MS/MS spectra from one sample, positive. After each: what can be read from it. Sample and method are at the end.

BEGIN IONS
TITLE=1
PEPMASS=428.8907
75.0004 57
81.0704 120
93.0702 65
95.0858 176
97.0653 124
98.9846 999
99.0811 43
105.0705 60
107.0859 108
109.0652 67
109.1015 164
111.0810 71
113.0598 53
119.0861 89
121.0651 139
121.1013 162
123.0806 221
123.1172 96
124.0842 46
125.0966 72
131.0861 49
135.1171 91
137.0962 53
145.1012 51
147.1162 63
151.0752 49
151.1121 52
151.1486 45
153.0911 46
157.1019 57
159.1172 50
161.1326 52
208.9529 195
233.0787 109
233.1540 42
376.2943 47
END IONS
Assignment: The ion is C9H16Cl6O4P+. Retention 604 s.
Peak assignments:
- 81.0704 C6H9+
- 93.0702 C7H9+
- 95.0858 C7H11+
- 97.0653 C6H9O+
- 99.0811 C6H11O+
- 105.0705 C8H9+
- 107.0859 C8H11+
- 109.0652 C7H9O+
- 109.1015 C8H13+
- 111.0810 C7H11O+
- 119.0861 C9H11+
- 121.0651 C8H9O+
- 121.1013 C9H13+
- 123.1172 C9H15+
- 125.0966 C8H13O+
- 137.0962 C9H13O+
- 208.9529 C3H8Cl2O4P+

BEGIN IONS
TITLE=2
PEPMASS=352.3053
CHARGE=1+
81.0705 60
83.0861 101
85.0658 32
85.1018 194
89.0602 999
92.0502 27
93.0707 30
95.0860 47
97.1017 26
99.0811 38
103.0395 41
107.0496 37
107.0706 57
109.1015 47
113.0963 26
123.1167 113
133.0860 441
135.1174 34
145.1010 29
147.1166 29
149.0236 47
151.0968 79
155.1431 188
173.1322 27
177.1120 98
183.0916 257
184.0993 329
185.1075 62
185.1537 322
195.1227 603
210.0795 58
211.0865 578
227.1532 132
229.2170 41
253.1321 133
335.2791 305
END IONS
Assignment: Ion formula probably C18H42NO5+. Retention 622 s.
Peak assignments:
- 81.0705 C6H9+
- 83.0861 C6H11+
- 85.1018 C6H13+
- 95.0860 C7H11+
- 103.0395 C4H7O3+
- 107.0706 C4H11O3+
- 109.1015 C8H13+
- 123.1167 C9H15+
- 151.0968 C6H15O4+
- 155.1431 C10H19O+ (loss of C8H23NO4)
- 185.1537 C11H21O2+ (loss of C7H21NO3)
- 195.1227 C8H19O5+ (loss of C10H23N)
- 335.2791 C18H39O5+ (loss of NH3)
Chance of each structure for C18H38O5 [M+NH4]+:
- 2-[2-[2-(2-decoxyethoxy)ethoxy]ethoxy]ethanol, CCCCCCCCCCOCCOCCOCCOCCO 38%
- something else 62%

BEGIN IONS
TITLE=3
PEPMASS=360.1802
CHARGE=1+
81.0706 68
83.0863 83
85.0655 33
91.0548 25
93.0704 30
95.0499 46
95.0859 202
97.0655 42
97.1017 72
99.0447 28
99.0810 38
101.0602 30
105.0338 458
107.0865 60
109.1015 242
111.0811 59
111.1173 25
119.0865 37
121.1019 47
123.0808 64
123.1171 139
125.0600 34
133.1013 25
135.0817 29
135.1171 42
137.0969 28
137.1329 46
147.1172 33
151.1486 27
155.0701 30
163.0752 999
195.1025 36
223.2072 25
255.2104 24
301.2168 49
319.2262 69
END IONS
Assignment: Ion formula probably C20H26NO5+. Retention 628 s.
Peak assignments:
- 81.0706 C6H9+
- 83.0863 C6H11+
- 95.0499 C6H7O+
- 95.0859 C7H11+
- 97.0655 C6H9O+
- 97.1017 C7H13+
- 105.0338 C7H5O+
- 107.0865 C8H11+
- 109.1015 C8H13+
- 111.0811 C7H11O+
- 121.1019 C9H13+
- 123.1171 C9H15+
- 135.1171 C10H15+
- 137.1329 C10H17+
- 163.0752 C10H11O2+ (loss of C10H15NO3)

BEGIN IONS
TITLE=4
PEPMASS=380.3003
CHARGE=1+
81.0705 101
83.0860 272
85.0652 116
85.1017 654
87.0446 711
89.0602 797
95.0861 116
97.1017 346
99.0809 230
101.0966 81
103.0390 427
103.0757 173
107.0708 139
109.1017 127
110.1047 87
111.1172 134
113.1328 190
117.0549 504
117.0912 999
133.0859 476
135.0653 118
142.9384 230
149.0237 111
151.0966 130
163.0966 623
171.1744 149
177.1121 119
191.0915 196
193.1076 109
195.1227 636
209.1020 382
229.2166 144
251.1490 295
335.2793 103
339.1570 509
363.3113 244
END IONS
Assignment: Ion formula probably C19H42NO6+. Retention 633 s.
Peak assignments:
- 81.0705 C6H9+
- 83.0860 C6H11+
- 85.0652 C5H9O+
- 85.1017 C6H13+
- 87.0446 C4H7O2+
- 89.0602 C4H9O2+
- 95.0861 C7H11+
- 97.1017 C7H13+
- 99.0809 C6H11O+
- 101.0966 C6H13O+
- 103.0390 C4H7O3+
- 103.0757 C5H11O2+
- 107.0708 C4H11O3+
- 109.1017 C8H13+
- 111.1172 C8H15+
- 113.1328 C8H17+
- 117.0549 C5H9O3+
- 117.0912 C6H13O2+
- 133.0859 C6H13O3+
- 135.0653 C5H11O4+
- 151.0966 C6H15O4+
- 163.0966 C7H15O4+
- 171.1744 C11H23O+
- 177.1121 C8H17O4+
- 191.0915 C8H15O5+ (loss of C11H27NO)
- 193.1076 C8H17O5+ (loss of C11H25NO)
- 195.1227 C8H19O5+ (loss of C11H23NO)
- 209.1020 C8H17O6+ (loss of C11H25N)
- 229.2166 C14H29O2+ (loss of C5H13NO4)
- 251.1490 C11H23O6+ (loss of C8H19N)
- 335.2793 C18H39O5+ (loss of CH3NO)

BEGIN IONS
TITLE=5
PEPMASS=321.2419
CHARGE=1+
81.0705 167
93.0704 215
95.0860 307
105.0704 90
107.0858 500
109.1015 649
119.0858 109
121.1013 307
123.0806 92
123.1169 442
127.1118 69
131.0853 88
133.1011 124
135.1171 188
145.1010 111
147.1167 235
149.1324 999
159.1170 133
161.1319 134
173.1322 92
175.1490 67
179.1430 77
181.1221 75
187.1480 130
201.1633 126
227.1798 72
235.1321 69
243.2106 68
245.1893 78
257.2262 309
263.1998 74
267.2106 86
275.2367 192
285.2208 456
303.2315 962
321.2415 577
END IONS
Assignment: C20H33O3+; most likely C20H32O3 as [M+H]+. No structure assigned. Retention 612 s.
Peak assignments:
- 81.0705 C6H9+
- 93.0704 C7H9+
- 95.0860 C7H11+
- 105.0704 C8H9+
- 107.0858 C8H11+
- 109.1015 C8H13+
- 119.0858 C9H11+
- 121.1013 C9H13+
- 123.1169 C9H15+ (loss of C11H18O3)
- 127.1118 C8H15O+ (loss of C12H18O2)
- 131.0853 C10H11+ (loss of C10H22O3)
- 133.1011 C10H13+ (loss of C10H20O3)
- 135.1171 C10H15+ (loss of C10H18O3)
- 145.1010 C11H13+ (loss of C9H20O3)
- 147.1167 C11H15+ (loss of C9H18O3)
- 149.1324 C11H17+ (loss of C9H16O3)
- 159.1170 C12H15+ (loss of C8H18O3)
- 161.1319 C12H17+ (loss of C8H16O3)
- 173.1322 C13H17+ (loss of C7H16O3)
- 175.1490 C13H19+ (loss of C7H14O3)
- 179.1430 C12H19O+ (loss of C8H14O2)
- 181.1221 C11H17O2+ (loss of C9H16O)
- 187.1480 C14H19+ (loss of C6H14O3)
- 201.1633 C15H21+ (loss of C5H12O3)
- 227.1798 C17H23+ (loss of C3H10O3)
- 243.2106 C18H27+ (loss of C2H6O3)
- 257.2262 C19H29+ (loss of CH2O2 + H2O)
- 267.2106 C20H27+ (loss of 3 H2O)
- 275.2367 C19H31O+ (loss of CH2O2)
- 321.2415 C20H33O3+ precursor

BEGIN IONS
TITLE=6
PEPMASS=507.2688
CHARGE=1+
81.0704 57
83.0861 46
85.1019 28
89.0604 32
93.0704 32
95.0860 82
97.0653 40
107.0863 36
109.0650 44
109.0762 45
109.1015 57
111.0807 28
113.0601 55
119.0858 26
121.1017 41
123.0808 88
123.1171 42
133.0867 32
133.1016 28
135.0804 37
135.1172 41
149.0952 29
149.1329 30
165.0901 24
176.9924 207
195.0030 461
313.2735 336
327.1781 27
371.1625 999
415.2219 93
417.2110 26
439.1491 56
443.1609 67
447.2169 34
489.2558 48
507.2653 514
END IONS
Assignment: By mass alone: 113.0601 C6H9O2+, 109.1015 C8H13+, 95.0860 C7H11+, 81.0704 C6H9+. No confident formula. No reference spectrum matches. Retention 624 s.

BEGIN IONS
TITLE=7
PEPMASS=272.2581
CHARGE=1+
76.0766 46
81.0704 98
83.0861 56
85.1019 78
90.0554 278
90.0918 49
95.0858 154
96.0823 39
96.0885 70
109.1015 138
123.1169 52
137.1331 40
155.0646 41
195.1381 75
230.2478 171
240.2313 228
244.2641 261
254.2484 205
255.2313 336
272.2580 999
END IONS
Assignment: The ion is C16H34NO2+. Retention 627 s.
Peak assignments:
- 76.0766 C3H10NO+ (loss of C13H24O)
- 81.0704 C6H9+ (loss of C10H25NO2)
- 83.0861 C6H11+ (loss of C10H23NO2)
- 85.1019 C6H13+ (loss of C10H21NO2)
- 90.0554 C3H8NO2+ (loss of C13H26)
- 90.0918 C4H12NO+ (loss of C12H22O)
- 95.0858 C7H11+ (loss of C9H23NO2)
- 109.1015 C8H13+ (loss of C8H21NO2)
- 123.1169 C9H15+ (loss of C7H19NO2)
- 137.1331 C10H17+ (loss of C6H17NO2)
- 230.2478 C14H32NO+ (loss of C2H2O)
- 244.2641 C15H34NO+ (loss of CO)
- 254.2484 C16H32NO+ (loss of H2O)
- 272.2580 C16H34NO2+ precursor

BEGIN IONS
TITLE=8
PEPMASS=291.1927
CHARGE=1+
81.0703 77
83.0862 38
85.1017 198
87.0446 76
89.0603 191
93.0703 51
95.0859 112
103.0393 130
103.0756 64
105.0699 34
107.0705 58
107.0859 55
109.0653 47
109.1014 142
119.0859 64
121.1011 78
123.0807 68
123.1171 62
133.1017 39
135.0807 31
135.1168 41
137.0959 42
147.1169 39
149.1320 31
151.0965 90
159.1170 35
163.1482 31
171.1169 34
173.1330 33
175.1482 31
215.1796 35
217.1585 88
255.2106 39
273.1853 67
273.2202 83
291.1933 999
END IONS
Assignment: By mass alone: 163.1482 C12H19+, 135.1168 C10H15+, 123.1171 C9H15+, 121.1011 C9H13+, 109.1014 C8H13+, 109.0653 C7H9O+, 107.0859 C8H11+, 107.0705 C4H11O3+, 103.0756 C5H11O2+, 103.0393 C4H7O3+, 95.0859 C7H11+, 93.0703 C7H9+, 89.0603 C4H9O2+, 87.0446 C4H7O2+, 85.1017 C6H13+, 83.0862 C6H11+, 81.0703 C6H9+. No confident formula. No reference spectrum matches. Retention 601 s.

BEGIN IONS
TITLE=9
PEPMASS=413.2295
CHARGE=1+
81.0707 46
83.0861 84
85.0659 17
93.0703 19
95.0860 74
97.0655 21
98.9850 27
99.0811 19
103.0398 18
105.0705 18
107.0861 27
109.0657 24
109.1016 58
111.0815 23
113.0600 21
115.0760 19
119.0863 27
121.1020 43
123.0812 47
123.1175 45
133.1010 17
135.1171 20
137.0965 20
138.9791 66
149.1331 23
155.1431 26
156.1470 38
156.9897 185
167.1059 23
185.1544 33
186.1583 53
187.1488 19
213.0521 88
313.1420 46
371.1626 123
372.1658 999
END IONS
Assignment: By mass alone: 109.1016 C8H13+, 95.0860 C7H11+, 83.0861 C6H11+. No confident formula. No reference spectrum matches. Retention 623 s.

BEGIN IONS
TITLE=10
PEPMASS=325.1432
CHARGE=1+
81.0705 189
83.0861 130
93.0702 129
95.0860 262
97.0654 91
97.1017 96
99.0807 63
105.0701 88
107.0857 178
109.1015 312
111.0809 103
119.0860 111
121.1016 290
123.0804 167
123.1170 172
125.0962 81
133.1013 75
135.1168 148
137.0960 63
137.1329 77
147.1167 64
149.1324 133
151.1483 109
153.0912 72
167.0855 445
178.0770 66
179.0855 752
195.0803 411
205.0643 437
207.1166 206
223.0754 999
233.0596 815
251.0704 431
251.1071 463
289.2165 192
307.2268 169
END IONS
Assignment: C20H21O4+; most likely C20H20O4 as [M+H]+. No structure assigned. Retention 616 s.
Peak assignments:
- 81.0705 C6H9+
- 83.0861 C6H11+
- 93.0702 C7H9+
- 95.0860 C7H11+
- 97.0654 C6H9O+
- 97.1017 C7H13+
- 99.0807 C6H11O+
- 105.0701 C8H9+
- 107.0857 C8H11+
- 109.1015 C8H13+
- 111.0809 C7H11O+
- 119.0860 C9H11+
- 121.1016 C9H13+
- 123.1170 C9H15+
- 125.0962 C8H13O+
- 133.1013 C10H13+ (loss of C10H8O4)
- 135.1168 C10H15+ (loss of C10H6O4)
- 137.0960 C9H13O+ (loss of C11H8O3)
- 147.1167 C11H15+ (loss of C9H6O4)
- 153.0912 C9H13O2+ (loss of C11H8O2)
- 167.0855 C13H11+ (loss of C7H10O4)
- 179.0855 C14H11+ (loss of C6H10O4)
- 195.0803 C14H11O+ (loss of C6H10O3)
- 207.1166 C16H15+ (loss of C4H6O4)
- 223.0754 C15H11O2+ (loss of C5H10O2)
- 251.0704 C16H11O3+ (loss of C4H10O)
- 251.1071 C17H15O2+ (loss of C3H6O2)

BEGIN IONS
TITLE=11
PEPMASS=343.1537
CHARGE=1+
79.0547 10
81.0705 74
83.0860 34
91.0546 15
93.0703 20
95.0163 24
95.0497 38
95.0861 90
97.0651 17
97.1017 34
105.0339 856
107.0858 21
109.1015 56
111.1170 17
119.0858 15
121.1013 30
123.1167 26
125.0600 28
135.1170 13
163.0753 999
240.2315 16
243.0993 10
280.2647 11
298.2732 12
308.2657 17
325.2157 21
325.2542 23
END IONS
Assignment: [M+H]+ of C20H22O5; best candidate, uncertain: Di(propylene glycol) dibenzoate, CC(COCC(C)OC(=O)c1ccccc1)OC(=O)c1ccccc1. Retention 627 s.
Peak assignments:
- 81.0705 C6H9+
- 95.0861 C7H11+
- 105.0339 C7H5O+
- 109.1015 C8H13+
- 163.0753 C10H11O2+ (loss of C10H12O3)
Chance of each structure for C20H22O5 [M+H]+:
- Di(propylene glycol) dibenzoate, CC(COCC(C)OC(=O)c1ccccc1)OC(=O)c1ccccc1 58%
- 2-(2-benzoyloxypropoxy)propyl benzoate, CC(COC(=O)c1ccccc1)OCC(C)OC(=O)c1ccccc1 11%
- 3-(3-benzoyloxypropoxy)propyl benzoate, O=C(OCCCOCCCOC(=O)c1ccccc1)c1ccccc1 10%
- 2-(1-benzoyloxypropan-2-yloxy)propyl benzoate, CC(COC(=O)c1ccccc1)OC(C)COC(=O)c1ccccc1 9%
- something else 12%

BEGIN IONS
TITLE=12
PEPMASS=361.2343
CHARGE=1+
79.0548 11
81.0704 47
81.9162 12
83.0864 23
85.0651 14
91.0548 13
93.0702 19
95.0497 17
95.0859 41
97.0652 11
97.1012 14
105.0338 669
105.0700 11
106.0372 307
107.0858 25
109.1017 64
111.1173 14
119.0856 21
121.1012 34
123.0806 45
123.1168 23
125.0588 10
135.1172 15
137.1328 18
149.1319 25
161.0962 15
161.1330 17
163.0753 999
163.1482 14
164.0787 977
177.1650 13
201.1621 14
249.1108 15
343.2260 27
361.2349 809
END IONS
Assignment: Ion formula probably C20H34NaO4+. Retention 626 s.
Peak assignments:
- 81.0704 C6H9+
- 95.0859 C7H11+
- 105.0338 C7H5O+
- 109.1017 C8H13+
- 163.0753 C10H11O2+ (loss of C10H23NaO2)
- 361.2349 C20H34NaO4+ precursor

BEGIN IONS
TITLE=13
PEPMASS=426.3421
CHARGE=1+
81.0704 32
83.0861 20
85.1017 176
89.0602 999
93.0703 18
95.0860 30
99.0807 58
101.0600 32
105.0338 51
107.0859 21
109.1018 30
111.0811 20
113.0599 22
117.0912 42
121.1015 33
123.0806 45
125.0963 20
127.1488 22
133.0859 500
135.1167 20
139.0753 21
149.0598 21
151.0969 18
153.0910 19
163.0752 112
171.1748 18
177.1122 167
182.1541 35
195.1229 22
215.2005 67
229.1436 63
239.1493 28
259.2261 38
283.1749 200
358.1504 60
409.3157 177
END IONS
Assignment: [M+NH4]+ of C21H44O7; best candidate, uncertain: CCCCCCCCCOCCOCCOCCOCCOCCOCCO. Likely class: Organooxygen compounds. Retention 599 s.
Peak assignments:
- 85.1017 C6H13+
- 89.0602 C4H9O2+
- 99.0807 C6H11O+
- 105.0338 C7H5O+
- 117.0912 C6H13O2+
- 133.0859 C6H13O3+
- 163.0752 C10H11O2+
- 177.1122 C8H17O4+
- 215.2005 C13H27O2+
- 229.1436 C12H21O4+ (loss of C9H27NO3)
- 283.1749 C12H27O7+ (loss of C9H21N)
- 409.3157 C21H45O7+ (loss of NH3)
Chance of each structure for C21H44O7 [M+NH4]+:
- CCCCCCCCCOCCOCCOCCOCCOCCOCCO 63%
- something else 37%

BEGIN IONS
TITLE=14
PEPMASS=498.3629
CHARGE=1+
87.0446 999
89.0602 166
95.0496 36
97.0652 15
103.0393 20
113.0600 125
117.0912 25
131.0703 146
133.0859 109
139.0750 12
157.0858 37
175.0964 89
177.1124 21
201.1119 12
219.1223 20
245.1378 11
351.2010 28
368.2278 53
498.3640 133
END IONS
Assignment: C24H52NO9+; most likely C24H48O9 as [M+NH4]+. No structure assigned. Retention 608 s.
Peak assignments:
- 87.0446 C4H7O2+
- 89.0602 C4H9O2+
- 113.0600 C6H9O2+
- 131.0703 C6H11O3+
- 133.0859 C6H13O3+
- 175.0964 C8H15O4+
- 368.2278 C16H34NO8+ (loss of C8H18O)
- 498.3640 C24H52NO9+ precursor

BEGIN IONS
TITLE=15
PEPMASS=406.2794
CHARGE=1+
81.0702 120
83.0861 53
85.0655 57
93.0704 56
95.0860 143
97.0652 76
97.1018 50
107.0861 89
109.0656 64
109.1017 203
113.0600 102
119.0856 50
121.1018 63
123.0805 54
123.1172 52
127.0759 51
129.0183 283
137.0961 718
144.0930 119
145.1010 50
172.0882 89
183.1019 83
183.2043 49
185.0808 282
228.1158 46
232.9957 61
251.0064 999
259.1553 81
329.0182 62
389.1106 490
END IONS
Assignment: C20H40NO7+; most likely C20H36O7 as [M+NH4]+. No structure assigned. Retention 631 s.
Peak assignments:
- 81.0702 C6H9+
- 83.0861 C6H11+
- 85.0655 C5H9O+
- 93.0704 C7H9+
- 95.0860 C7H11+
- 97.0652 C6H9O+
- 97.1018 C7H13+
- 107.0861 C8H11+
- 109.0656 C7H9O+
- 109.1017 C8H13+
- 113.0600 C6H9O2+
- 119.0856 C9H11+
- 121.1018 C9H13+
- 123.1172 C9H15+
- 127.0759 C7H11O2+
- 129.0183 C5H5O4+
- 137.0961 C9H13O+
- 144.0930 C11H12+•
- 145.1010 C11H13+
- 183.1019 C10H15O3+
- 185.0808 C9H13O4+
- 259.1553 C13H23O5+ (loss of C7H17NO2)
Chance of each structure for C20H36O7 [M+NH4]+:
- CCCCCCOC(=O)CC(O)(CC(=O)OCCCC)C(=O)OCCCC (in silico) 12%
- CCCCCCOC(=O)C(O)(CC(=O)OCCCC)CC(=O)OCCCC 7%
- something else 81%

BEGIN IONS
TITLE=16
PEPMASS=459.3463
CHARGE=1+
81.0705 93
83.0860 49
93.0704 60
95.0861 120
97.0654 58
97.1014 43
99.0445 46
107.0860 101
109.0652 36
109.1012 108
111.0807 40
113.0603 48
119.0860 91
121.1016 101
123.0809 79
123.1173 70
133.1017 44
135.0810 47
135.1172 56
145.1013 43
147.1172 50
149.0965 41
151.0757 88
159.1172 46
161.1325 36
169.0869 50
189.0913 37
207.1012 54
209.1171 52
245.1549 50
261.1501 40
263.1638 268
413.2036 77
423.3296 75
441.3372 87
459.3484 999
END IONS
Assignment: The ion is C29H47O4+. Retention 603 s.
Peak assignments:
- 81.0705 C6H9+
- 83.0860 C6H11+
- 93.0704 C7H9+
- 95.0861 C7H11+
- 97.0654 C6H9O+
- 97.1014 C7H13+
- 99.0445 C5H7O2+
- 107.0860 C8H11+
- 109.0652 C7H9O+
- 109.1012 C8H13+
- 111.0807 C7H11O+
- 113.0603 C6H9O2+
- 119.0860 C9H11+
- 121.1016 C9H13+
- 123.1173 C9H15+
- 133.1017 C10H13+
- 135.0810 C9H11O+
- 135.1172 C10H15+
- 145.1013 C11H13+
- 147.1172 C11H15+
- 149.0965 C10H13O+
- 151.0757 C9H11O2+
- 159.1172 C12H15+
- 161.1325 C12H17+
- 169.0869 C9H13O3+
- 189.0913 C12H13O2+
- 207.1012 C12H15O3+
- 209.1171 C12H17O3+
- 245.1549 C16H21O2+
- 261.1501 C16H21O3+ (loss of C13H26O)
- 441.3372 C29H45O3+ (loss of H2O)
- 459.3484 C29H47O4+ precursor

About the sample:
Mass spectrometer: Q Exactive
Run details: run type: blank
Study: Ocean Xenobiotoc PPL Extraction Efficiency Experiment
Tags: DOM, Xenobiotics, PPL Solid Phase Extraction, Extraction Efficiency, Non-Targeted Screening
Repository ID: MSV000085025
